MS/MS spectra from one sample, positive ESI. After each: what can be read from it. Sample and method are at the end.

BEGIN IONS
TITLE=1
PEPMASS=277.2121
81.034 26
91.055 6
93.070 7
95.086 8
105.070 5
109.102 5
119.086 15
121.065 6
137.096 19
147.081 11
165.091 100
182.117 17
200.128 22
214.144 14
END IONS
Formula candidates: C13H29N2O4+ (score 0.82, explains 66%). Top candidate: [M+H]+ of C13H28N2O4. If C13H29N2O4+: fragments: 214.144 C11H20NO3+, 200.128 C10H18NO3+, 182.117 C10H16NO2+, 147.081 C10H11O+, 137.096 C9H13O+, 121.065 C8H9O+, 119.086 C9H11+, 109.102 C8H13+, 105.070 C8H9+, 95.086 C7H11+, 93.070 C7H9+, 91.055 C7H7+, 81.034 C5H5O+. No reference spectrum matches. Energy setting: 30.

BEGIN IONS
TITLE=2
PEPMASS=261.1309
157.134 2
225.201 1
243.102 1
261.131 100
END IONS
Ion formula C10H22NaO6+; adduct and structure open. This ion alone may not settle the call. Energy setting: 30.

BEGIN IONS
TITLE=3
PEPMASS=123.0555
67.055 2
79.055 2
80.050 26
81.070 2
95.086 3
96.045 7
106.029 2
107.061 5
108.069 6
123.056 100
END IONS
Tentatively Nicotinamide, NC(=O)c1cccnc1 (C6H6N2O, [M+H]+). Confidence 0.65. Energy setting: 30.
Candidates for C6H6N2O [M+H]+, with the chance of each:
  Nicotinamide, NC(=O)c1cccnc1: 65%
  4H-pyridine-4-carboxamide, NC(=O)C1C=C=NC=C1: 5%
  other: 30%
Annotated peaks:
  67.055 = C5H7+ (loss of CN2O)
  80.050 = C5H6N+ (loss of HNCO)
  96.045 = C5H6NO+ (loss of HCN)
  106.029 = C6H4NO+ (loss of NH3)
  123.056 = C6H7N2O+ precursor

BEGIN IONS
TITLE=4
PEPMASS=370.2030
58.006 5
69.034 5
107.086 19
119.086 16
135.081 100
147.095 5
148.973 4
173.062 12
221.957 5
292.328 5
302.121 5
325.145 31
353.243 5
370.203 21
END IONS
Mass differences fit C2H7N to 325.145. Low-mass fragments fit 135.081 C9H11O+, 119.086 C9H11+, 107.086 C8H11+, 69.034 C4H5O+. No confident formula. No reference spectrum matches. Energy setting: 30.

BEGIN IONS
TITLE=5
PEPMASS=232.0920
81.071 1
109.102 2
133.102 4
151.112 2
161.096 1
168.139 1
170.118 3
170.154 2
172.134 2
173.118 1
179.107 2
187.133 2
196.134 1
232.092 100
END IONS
Low-mass fragments fit 161.096 C11H13O+. No confident formula. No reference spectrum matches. Energy setting: 30.

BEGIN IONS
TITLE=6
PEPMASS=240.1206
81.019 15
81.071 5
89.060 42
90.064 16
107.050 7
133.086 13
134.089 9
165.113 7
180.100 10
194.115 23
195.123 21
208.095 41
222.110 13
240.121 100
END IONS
Ion C10H19NNaO4+, likely [M+Na]+ of C10H19NO4; structure open. Confidence 0.86. Energy setting: 30.
Annotated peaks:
  81.019 = CH5O4+ (loss of C9H14NNa)
  81.071 = C6H9+ (loss of C4H10NNaO4)
  89.060 = C4H9O2+ (loss of C6H10NNaO2)
  107.050 = C7H7O+ (loss of C3H12NNaO3)
  133.086 = C6H13O3+ (loss of C4H6NNaO)
  165.113 = C7H17O4+ (loss of C3H2NNa)
  180.100 = C8H15NNaO2+ (loss of C2H4O2)
  194.115 = C9H17NNaO2+ (loss of CH2O2)
  208.095 = C9H15NNaO3+ (loss of CH4O)
  222.110 = C10H17NNaO3+ (loss of H2O)
  240.121 = C10H19NNaO4+ precursor

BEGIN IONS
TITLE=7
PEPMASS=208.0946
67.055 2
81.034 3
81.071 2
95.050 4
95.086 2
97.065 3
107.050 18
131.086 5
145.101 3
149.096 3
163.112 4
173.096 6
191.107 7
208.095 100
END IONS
Tentative composition C9H15NNaO3+. Possibly formed in the source. Confidence 0.84. Energy setting: 30.
Annotated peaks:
  67.055 = C5H7+ (loss of C4H8NNaO3)
  81.034 = C5H5O+ (loss of C4H10NNaO2)
  81.071 = C6H9+ (loss of C3H6NNaO3)
  95.050 = C6H7O+ (loss of C3H8NNaO2)
  95.086 = C7H11+ (loss of C2H4NNaO3)
  97.065 = C6H9O+ (loss of C3H6NNaO2)
  107.050 = C7H7O+ (loss of C2H8NNaO2)
  208.095 = C9H15NNaO3+ precursor

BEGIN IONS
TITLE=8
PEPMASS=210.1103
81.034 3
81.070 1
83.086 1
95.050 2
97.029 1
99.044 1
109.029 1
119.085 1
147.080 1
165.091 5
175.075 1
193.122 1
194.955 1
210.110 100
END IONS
Ion formula C9H17NNaO3+; adduct and structure open. This ion alone may not settle the call. Energy setting: 30.

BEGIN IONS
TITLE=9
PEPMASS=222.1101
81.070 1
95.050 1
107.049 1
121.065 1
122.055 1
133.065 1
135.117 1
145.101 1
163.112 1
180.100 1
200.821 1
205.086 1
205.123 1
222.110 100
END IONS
Tentative composition C10H17NNaO3+. This ion alone may not settle the call. Energy setting: 30.

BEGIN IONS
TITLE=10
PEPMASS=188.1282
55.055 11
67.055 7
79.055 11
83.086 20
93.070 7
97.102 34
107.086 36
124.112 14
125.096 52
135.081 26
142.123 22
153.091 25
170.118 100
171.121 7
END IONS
Tentatively 9-amino-9-oxononanoic acid, NC(=O)CCCCCCCC(=O)O (C9H17NO3, [M+H]+). Confidence 0.52. Energy setting: 30.
Candidates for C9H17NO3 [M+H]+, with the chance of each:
  9-amino-9-oxononanoic acid, NC(=O)CCCCCCCC(=O)O: 52%
  8-amino-7-oxononanoic acid, CC(N)C(=O)CCCCCC(=O)O: 7%
  8-amino-2-methyl-8-oxooctanoic acid, CC(CCCCCC(N)=O)C(=O)O: 5%
  other: 36%
Annotated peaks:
  55.055 = C4H7+ (loss of C5H11NO3)
  67.055 = C5H7+ (loss of C4H11NO3)
  79.055 = C6H7+ (loss of C3H11NO3)
  83.086 = C6H11+ (loss of C3H7NO3)
  93.070 = C7H9+ (loss of C2H9NO3)
  97.102 = C7H13+ (loss of C2H5NO3)
  107.086 = C8H11+ (loss of CH7NO3)
  124.112 = C8H14N+ (loss of CH2O2 + H2O)
  125.096 = C8H13O+ (loss of CH5NO2)
  135.081 = C9H11O+ (loss of 2 H2O + NH3)
  142.123 = C8H16NO+ (loss of CH2O2)
  153.091 = C9H13O2+ (loss of H2O + NH3)
  170.118 = C9H16NO2+ (loss of H2O)

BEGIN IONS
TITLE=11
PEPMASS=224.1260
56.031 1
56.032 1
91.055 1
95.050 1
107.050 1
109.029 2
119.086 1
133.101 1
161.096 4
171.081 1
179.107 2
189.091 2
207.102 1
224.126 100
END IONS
Ion formula C10H19NNaO3+; adduct and structure open. This ion alone may not settle the call. Energy setting: 30.

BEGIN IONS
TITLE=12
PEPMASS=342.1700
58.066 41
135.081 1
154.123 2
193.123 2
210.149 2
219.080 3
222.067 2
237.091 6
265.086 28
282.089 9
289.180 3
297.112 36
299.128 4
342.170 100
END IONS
Ion formula C20H24NO4+; adduct and structure open. Class: Aporphines. Confidence 1.00. Energy setting: 30.
Candidates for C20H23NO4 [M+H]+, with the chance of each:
  Magnoflorine, COc1cc2c3c(c1[O-])-c1c(ccc(OC)c1O)CC3[N+](C)(C)CC2: 30%
  other: 70%
Annotated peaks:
  58.066 = C3H8N+
  154.123 = C9H16NO+ (loss of C11H8O3)
  193.123 = C12H17O2+ (loss of C8H7NO2)
  210.149 = C12H20NO2+ (loss of C8H4O2)
  237.091 = C16H13O2+ (loss of C4H11NO2)
  265.086 = C17H13O3+ (loss of C3H11NO)
  282.089 = C17H14O4+•
  342.170 = C20H24NO4+ precursor

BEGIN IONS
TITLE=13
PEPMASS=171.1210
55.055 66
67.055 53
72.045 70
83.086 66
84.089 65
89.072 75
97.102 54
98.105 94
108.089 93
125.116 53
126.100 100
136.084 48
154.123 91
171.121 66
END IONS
Ion formula C9H16NO2+; adduct and structure open. What was isolated is the M+1 isotope of that ion. Energy setting: 30.

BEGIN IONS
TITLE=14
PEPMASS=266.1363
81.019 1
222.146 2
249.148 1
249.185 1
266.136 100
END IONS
Tentative composition C12H21NNaO4+. Confidence 0.81. Energy setting: 30.
Annotated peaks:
  81.019 = CH5O4+ (loss of C11H16NNa)
  222.146 = C11H21NNaO2+ (loss of CO2)
  266.136 = C12H21NNaO4+ precursor

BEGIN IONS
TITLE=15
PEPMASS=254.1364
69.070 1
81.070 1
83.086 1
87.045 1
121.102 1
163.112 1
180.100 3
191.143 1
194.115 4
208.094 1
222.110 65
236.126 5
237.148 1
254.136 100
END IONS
Mass differences fit CH4O to 222.110. Formula candidates: C11H21NNaO4+ (score 0.48, explains 72%). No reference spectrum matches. Energy setting: 30.

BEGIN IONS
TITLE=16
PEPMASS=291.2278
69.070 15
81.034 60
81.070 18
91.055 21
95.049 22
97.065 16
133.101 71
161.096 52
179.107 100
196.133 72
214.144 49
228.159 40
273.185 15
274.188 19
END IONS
Low-mass fragments fit 97.065 C6H9O+, 91.055 C7H7+, 81.070 C6H9+, 81.034 C5H5O+, 69.070 C5H9+. No confident formula. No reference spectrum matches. Energy setting: 30.

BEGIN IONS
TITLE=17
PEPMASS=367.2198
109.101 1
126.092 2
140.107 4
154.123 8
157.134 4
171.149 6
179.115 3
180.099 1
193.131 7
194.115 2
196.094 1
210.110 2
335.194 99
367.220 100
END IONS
Mass differences fit CH4O to 335.194. Low-mass fragments fit 154.123 C9H16NO+. No confident formula. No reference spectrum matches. Energy setting: 30.

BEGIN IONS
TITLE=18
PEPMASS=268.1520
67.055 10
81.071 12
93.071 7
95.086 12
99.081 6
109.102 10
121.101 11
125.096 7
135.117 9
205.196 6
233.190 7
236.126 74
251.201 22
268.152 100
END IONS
Mass differences fit CH4O to 236.126. Low-mass fragments fit 125.096 C8H13O+, 109.102 C8H13+, 99.081 C6H11O+, 95.086 C7H11+, 81.071 C6H9+, 67.055 C5H7+. Formula candidates: C12H21F3NO2+ (score 0.17, explains 80%); C12H23NNaO4+ (score 0.08, explains 80%). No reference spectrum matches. Energy setting: 30.

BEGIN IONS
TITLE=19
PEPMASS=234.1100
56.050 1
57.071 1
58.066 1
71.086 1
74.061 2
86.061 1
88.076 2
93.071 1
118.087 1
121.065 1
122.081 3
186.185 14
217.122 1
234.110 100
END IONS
Ion formula C11H17NNaO3+; adduct and structure open. This ion alone may not settle the call. Energy setting: 30.

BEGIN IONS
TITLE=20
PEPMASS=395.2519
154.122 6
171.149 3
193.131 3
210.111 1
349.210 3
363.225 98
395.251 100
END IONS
Ion formula C19H36N2NaO5+; adduct and structure open. Energy setting: 30.

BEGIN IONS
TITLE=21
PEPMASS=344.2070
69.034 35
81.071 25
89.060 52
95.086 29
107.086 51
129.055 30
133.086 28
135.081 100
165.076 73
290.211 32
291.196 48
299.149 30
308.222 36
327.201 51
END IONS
Tentative composition C17H30NO6+. Confidence 0.86. Energy setting: 30.
Annotated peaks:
  69.034 = C4H5O+
  81.071 = C6H9+
  89.060 = C4H9O2+
  95.086 = C7H11+
  107.086 = C8H11+
  129.055 = C6H9O3+
  133.086 = C6H13O3+
  135.081 = C9H11O+
  165.076 = C6H13O5+ (loss of C11H17NO)

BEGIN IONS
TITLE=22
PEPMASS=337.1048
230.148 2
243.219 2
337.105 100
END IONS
Ion formula C15H22KO6+; adduct and structure open. This ion alone may not settle the call. Energy setting: 30.

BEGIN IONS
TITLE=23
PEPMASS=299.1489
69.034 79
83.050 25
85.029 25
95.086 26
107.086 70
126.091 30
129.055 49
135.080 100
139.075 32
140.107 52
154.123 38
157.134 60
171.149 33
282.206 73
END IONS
Tentative composition C15H23O6+. Confidence 0.80. Energy setting: 30.
Annotated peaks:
  69.034 = C4H5O+
  83.050 = C5H7O+
  85.029 = C4H5O2+
  95.086 = C7H11+
  107.086 = C8H11+ (loss of C7H12O6)
  129.055 = C6H9O3+ (loss of C9H14O3)
  135.080 = C9H11O+ (loss of C6H12O5)
  139.075 = C8H11O2+ (loss of C7H12O4)

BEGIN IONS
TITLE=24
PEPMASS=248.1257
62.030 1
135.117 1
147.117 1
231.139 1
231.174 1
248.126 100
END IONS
Ion formula C12H19NNaO3+; adduct and structure open. This ion alone may not settle the call. Energy setting: 30.

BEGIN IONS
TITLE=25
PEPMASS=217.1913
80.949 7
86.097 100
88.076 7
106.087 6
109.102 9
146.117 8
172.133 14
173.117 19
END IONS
Ion C11H25N2O2+, likely [M+H]+ of C11H24N2O2; structure open. Confidence 0.84. Energy setting: 30.
Annotated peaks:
  86.097 = C5H12N+ (loss of C6H13NO2)
  88.076 = C4H10NO+ (loss of C7H15NO)
  106.087 = C4H12NO2+ (loss of C7H13N)
  109.102 = C8H13+ (loss of C3H12N2O2)
  146.117 = C7H16NO2+ (loss of C4H9N)
  172.133 = C9H18NO2+ (loss of C2H7N)

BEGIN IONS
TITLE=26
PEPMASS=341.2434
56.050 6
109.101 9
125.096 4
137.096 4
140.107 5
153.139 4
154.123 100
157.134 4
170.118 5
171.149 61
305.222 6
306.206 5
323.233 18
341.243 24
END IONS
Ion C18H33N2O4+, likely [M+H]+ of C18H32N2O4; structure open. Confidence 0.86. Energy setting: 30.
Annotated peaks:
  56.050 = C3H6N+
  109.101 = C8H13+
  140.107 = C8H14NO+
  153.139 = C9H17N2+ (loss of C9H16O4)
  154.123 = C9H16NO+ (loss of C9H17NO3)
  170.118 = C9H16NO2+ (loss of C9H17NO2)
  171.149 = C9H19N2O+ (loss of C9H14O3)
  341.243 = C18H33N2O4+ precursor

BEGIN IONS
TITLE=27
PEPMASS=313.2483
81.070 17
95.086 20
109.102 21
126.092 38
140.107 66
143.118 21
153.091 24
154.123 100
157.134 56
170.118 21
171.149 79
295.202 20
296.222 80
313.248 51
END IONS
Tentative composition C17H33N2O3+. Confidence 0.57. Energy setting: 30.
Annotated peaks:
  81.070 = C6H9+
  95.086 = C7H11+
  109.102 = C8H13+
  126.092 = C7H12NO+ (loss of C10H21NO2)
  140.107 = C8H14NO+ (loss of C9H19NO2)
  143.118 = C7H15N2O+ (loss of C10H18O2)
  153.091 = C9H13O2+ (loss of C8H20N2O)
  154.123 = C9H16NO+ (loss of C8H17NO2)
  157.134 = C8H17N2O+ (loss of C9H16O2)
  170.118 = C9H16NO2+ (loss of C8H17NO)
  171.149 = C9H19N2O+ (loss of C8H14O2)
  313.248 = C17H33N2O3+ precursor

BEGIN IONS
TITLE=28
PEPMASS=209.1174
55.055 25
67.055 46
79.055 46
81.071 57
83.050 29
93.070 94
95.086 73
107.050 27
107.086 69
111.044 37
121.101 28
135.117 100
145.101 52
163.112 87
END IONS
Mass differences fit CH2O2 to 163.112, CH2O2 + H2O to 145.101, C2H2O3 to 135.117. Low-mass fragments fit 145.101 C11H13+, 135.117 C10H15+, 121.101 C9H13+, 111.044 C6H7O2+, 107.086 C8H11+, 107.050 C7H7O+, 95.086 C7H11+, 93.070 C7H9+, 83.050 C5H7O+, 81.071 C6H9+, 79.055 C6H7+, 67.055 C5H7+. No confident formula. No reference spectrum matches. Energy setting: 30.

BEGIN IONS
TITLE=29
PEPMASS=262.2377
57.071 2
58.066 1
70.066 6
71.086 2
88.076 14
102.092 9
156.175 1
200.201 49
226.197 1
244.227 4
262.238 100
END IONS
Likely 2-[2-(2-hydroxyethoxy)ethyl-octylamino]ethanol, CCCCCCCCN(CCO)CCOCCO (C14H31NO3, [M+H]+). Class: Organonitrogen compounds. Confidence 0.70. Energy setting: 30.
Candidates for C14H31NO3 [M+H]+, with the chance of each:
  2-[2-(2-hydroxyethoxy)ethyl-octylamino]ethanol, CCCCCCCCN(CCO)CCOCCO: 70%
  other: 30%
Annotated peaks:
  57.071 = C4H9+
  70.066 = C4H8N+ (loss of C10H24O3)
  88.076 = C4H10NO+ (loss of C10H22O2)
  102.092 = C5H12NO+ (loss of C9H20O2)
  200.201 = C12H26NO+ (loss of C2H6O2)
  244.227 = C14H30NO2+ (loss of H2O)
  262.238 = C14H32NO3+ precursor
